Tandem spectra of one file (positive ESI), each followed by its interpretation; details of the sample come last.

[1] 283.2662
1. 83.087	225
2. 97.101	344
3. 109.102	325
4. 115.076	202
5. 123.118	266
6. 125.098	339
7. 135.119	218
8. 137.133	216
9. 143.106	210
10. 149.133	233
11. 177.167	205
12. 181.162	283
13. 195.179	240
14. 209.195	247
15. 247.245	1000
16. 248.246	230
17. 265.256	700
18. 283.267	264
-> Precursor loses H2O to 265.256, 2 H2O to 247.245. Small ions: 123.118 C9H15+, 109.102 C8H13+. Elutes at 6.3 min.

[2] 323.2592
1. 83.086	22 (C6H11+)
2. 85.102	29 (C6H13+)
3. 97.066	45
4. 97.104	20
5. 99.117	17 (C7H15+)
6. 115.067	17
7. 135.116	20 (C10H15+)
8. 149.132	20 (C11H17+)
9. 156.897	16
10. 163.148	20 (C12H19+)
11. 181.160	38
12. 191.181	16
13. 195.177	29
14. 247.242	55 (C18H31+)
15. 265.257	89
16. 283.265	222
17. 284.271	37
18. 323.259	1000 (C20H35O3+ precursor)
-> Ion formula probably C20H35O3+. Elutes at 6.3 min.

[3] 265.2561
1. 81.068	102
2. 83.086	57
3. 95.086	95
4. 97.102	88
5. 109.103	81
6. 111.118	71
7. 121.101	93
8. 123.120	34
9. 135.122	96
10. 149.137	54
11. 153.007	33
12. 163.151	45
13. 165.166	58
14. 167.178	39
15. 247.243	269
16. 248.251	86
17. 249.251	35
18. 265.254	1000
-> Unassigned. Elutes at 6.3 min.

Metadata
Organism or sample type: Homo sapiens
Acquired on: impact
Sample metadata: clinical group: healthy; time: day 18; extract: ethanol-water (9:1); material: feces; method: C18 reverse phase, ESI positive, Maxis Impact HD
Project: Malawi Legume Study
